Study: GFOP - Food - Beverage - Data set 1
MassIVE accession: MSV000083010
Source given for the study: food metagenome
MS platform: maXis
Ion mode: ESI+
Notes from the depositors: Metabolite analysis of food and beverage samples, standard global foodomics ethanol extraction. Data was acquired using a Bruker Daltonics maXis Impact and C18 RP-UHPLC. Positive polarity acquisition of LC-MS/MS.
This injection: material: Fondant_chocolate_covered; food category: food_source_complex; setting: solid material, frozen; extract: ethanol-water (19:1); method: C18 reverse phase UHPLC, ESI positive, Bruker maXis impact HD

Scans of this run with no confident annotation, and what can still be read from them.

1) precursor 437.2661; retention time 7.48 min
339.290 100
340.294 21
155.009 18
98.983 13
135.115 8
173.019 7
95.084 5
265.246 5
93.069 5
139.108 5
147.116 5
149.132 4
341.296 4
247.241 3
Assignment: The ion is C21H42O7P+.

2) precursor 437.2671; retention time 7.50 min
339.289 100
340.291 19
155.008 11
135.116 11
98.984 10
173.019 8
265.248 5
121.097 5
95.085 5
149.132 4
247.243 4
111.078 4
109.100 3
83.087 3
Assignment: The ion is C21H42O7P+. This scan alone may not settle the call.

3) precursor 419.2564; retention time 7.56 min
155.008 100 C3H8O5P+
98.983 27 H4O4P+
135.116 15 C10H15+
121.102 11
247.242 11
149.134 9
265.253 9
95.085 8 C7H11+
109.101 8 C8H13+
97.101 6 C7H13+
83.084 6 C6H11+
81.070 5 C6H9+
137.131 4 C10H17+
147.064 4
Assignment: The ion is C21H40O6P+. Class: Glycerophospholipids. (p = 0.95)

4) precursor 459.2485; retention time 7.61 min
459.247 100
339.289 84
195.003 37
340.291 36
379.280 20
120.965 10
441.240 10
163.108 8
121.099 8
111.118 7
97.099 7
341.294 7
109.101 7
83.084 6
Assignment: The ion is C21H41NaO7P+.

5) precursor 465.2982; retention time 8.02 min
339.289 100
155.009 46 C3H8O5P+
183.040 43 C5H12O5P+
340.293 29
127.015 23 C2H8O4P+
98.983 23 H4O4P+
201.052 10
463.220 7
97.101 4 C7H13+
121.099 4 C9H13+
95.083 4
81.069 4
135.115 3
341.296 3
Assignment: C23H46O7P+; most likely C23H45O7P as [M+H]+. No structure assigned. Class: Glycerophospholipids. (p = 0.97).
Chance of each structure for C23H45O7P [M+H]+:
- CCCCCCCCC=CCCCCCCCC(=O)OCC(O)COP(=O)(O)OCC, p=0.48
- CCCCCCCCC=CCCCCCCCC(=O)OCC(O)COP(=O)(OC)OC, p=0.19
- something else, p=0.33

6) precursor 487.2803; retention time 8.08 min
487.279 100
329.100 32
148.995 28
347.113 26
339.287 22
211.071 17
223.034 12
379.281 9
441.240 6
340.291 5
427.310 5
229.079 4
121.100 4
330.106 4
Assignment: C23H45NaO7P+; most likely C23H45O7P as [M+Na]+. No structure assigned.

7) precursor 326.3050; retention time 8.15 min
308.294 100 C20H38NO+
309.280 70
121.100 35 C9H13+
135.115 26 C10H15+
95.085 19 C7H11+
107.085 19 C8H11+
326.306 17 C20H40NO2+ precursor
83.084 17 C6H11+
93.069 16 C7H9+
81.069 16 C6H9+
109.099 15 C8H13+
149.131 13 C11H17+
97.100 11 C7H13+
310.283 11
Assignment: A weak lead: NAE 18:1, C20H39NO2, [M+H]+. (p = 0.52)

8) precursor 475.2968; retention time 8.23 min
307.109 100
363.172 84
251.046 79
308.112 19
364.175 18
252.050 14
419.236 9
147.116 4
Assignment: Tentative composition C28H44O4P+. This scan alone may not settle the call.

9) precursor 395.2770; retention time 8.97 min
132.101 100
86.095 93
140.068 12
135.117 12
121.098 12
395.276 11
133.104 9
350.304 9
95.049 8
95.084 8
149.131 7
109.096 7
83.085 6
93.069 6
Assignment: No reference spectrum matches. No confident formula. By mass alone: 149.131 C11H17+, 135.117 C10H15+, 95.084 C7H11+, 95.049 C6H7O+, 93.069 C7H9+, 86.095 C5H12N+, 83.085 C6H11+.

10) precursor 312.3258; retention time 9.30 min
256.263 100 C16H34NO+
312.326 92 C20H42NO+ precursor
257.266 17
102.090 5 C5H12NO+
88.075 4 C4H10NO+
Assignment: C20H42NO+; most likely C20H41NO as [M+H]+. No structure assigned. (p = 0.99).
Chance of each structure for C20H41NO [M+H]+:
- Palmitamide, N-isobutyl-, CCCCCCCCCCCCCCCC(=O)NCC(C)C, p=0.09
- N-butylhexadecanamide, CCCCCCCCCCCCCCCC(=O)NCCCC, p=0.08
- something else, p=0.83

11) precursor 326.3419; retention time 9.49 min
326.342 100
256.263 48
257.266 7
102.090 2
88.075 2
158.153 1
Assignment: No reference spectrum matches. Tentative formulas, best first: C21H44NO+ (score 0.89, explains 77%). The first would be C21H43NO as [M+H]+.

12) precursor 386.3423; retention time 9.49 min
105.069 100 C8H9+
386.342 47 C26H44NO+ precursor
122.095 20 C8H12N+
106.072 8
148.075 5 C9H10NO+
190.122 3
Assignment: A weak lead: FA 18:1 amide of phenethylamine, C26H43NO, [M+H]+. (p = 0.52)

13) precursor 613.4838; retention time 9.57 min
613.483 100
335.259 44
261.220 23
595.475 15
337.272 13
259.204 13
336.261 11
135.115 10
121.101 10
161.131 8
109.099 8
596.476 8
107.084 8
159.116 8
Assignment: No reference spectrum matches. No confident formula. By mass alone: 161.131 C12H17+, 159.116 C12H15+, 135.115 C10H15+, 121.101 C9H13+.

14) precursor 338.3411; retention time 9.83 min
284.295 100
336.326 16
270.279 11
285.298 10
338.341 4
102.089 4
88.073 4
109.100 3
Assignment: The ion is C22H44NO+. This scan alone may not settle the call.

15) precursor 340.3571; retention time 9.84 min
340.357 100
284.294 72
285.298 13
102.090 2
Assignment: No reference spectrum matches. Tentative formulas, best first: C22H46NO+ (score 0.82, explains 75%). The first would be C22H45NO as [M+H]+.

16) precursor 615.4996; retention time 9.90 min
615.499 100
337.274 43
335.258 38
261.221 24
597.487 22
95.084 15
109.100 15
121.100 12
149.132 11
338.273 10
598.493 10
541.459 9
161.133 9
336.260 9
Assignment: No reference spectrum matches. No confident formula. By mass alone: 149.132 C11H17+, 121.100 C9H13+, 109.100 C8H13+.

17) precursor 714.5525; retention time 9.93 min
262.252 100 C18H32N+
516.478 22
263.255 20
534.489 17
280.263 14 C18H34NO+
250.253 11
517.483 8
535.492 7
504.478 6
696.542 6
272.257 5 C16H34NO2+
518.490 5 C34H64NO2+
233.225 4 C17H29+
245.225 4
Assignment: A weak lead: HexCer 34:2;O3, C40H75NO9, [M+H]+. (p = 0.53)

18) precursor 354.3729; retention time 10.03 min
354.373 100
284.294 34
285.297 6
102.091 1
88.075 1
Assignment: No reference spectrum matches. Tentative formulas, best first: C23H48NO+ (score 0.84, explains 76%). The first would be C23H47NO as [M+H]+.

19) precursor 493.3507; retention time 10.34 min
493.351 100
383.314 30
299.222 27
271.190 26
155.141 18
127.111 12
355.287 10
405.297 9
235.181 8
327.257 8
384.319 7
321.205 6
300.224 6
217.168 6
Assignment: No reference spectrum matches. No confident formula. By mass alone: 127.111 C8H15O+.

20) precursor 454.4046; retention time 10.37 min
190.158 100 C13H20N+
191.162 17
187.036 12
454.403 9 C31H52NO+ precursor
117.070 6 C9H9+
91.052 3
173.132 3
134.094 3
Assignment: Tentative composition C31H52NO+. (p = 0.53).
Chance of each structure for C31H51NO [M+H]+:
- CCCCCCCCC=CCCCCCCCC(=O)NC(=Cc1ccccc1)CCCCC (in silico), p=0.10
- something else, p=0.90

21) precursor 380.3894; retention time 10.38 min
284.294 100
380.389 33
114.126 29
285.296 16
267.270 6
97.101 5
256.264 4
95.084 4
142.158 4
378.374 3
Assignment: The ion is C25H50NO+. This scan alone may not settle the call.

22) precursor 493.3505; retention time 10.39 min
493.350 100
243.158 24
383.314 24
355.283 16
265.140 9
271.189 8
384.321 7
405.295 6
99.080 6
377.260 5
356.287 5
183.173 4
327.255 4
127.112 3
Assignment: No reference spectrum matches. No confident formula. By mass alone: 127.112 C8H15O+.

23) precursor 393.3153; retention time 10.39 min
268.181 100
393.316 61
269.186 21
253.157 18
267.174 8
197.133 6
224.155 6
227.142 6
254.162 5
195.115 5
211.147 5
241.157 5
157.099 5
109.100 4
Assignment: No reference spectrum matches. Tentative formulas, best first: C28H41O+ (score 0.76, explains 80%). If C28H41O+: peaks explained: 267.174 C19H23O+, 253.157 C18H21O+, 241.157 C17H21O+, 227.142 C16H19O+, 211.147 C16H19+, 195.115 C15H15+, 109.100 C8H13+.

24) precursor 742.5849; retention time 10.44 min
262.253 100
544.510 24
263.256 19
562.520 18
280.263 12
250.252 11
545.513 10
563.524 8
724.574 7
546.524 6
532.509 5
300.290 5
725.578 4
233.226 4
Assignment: The ion is C42H80NO9+. This scan alone may not settle the call.

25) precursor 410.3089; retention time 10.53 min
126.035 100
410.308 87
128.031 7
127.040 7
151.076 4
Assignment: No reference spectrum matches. Tentative formulas, best first: C24H44NO2S+ (score 0.57, explains 77%). The first would be C24H43NO2S as [M+H]+.

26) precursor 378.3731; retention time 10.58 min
378.373 100 C25H48NO+ precursor
140.143 15 C9H18N+
256.262 7 C16H34NO+
123.115 5 C9H15+
81.070 3 C6H9+
312.327 1
141.147 1
250.256 1
95.088 1
138.129 1
84.082 1
Assignment: A weak lead: FA 20:1 amide of piperidine, C25H47NO, [M+H]+. This scan alone may not settle the call. (p = 0.59)

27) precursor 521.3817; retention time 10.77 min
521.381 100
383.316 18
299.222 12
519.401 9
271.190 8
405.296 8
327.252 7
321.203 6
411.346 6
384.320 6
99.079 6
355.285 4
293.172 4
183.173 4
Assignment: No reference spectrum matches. No confident formula.

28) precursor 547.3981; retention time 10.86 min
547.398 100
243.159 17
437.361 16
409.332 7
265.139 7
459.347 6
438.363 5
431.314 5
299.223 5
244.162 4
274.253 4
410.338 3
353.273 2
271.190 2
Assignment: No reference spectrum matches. No confident formula.

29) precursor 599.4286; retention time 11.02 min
599.427 100 C35H60NaO6+ precursor
299.224 15
321.238 10
489.394 10
405.300 8
321.203 7
155.142 6 C10H19O+
511.375 5 C33H51O4+
339.289 5 C21H39O3+
340.292 5
314.279 4
427.278 4 C25H40NaO4+
319.221 4 C18H32NaO3+
490.405 3
Assignment: The ion is C35H60NaO6+. Class: Glycerolipids. This scan alone may not settle the call. (p = 0.94)
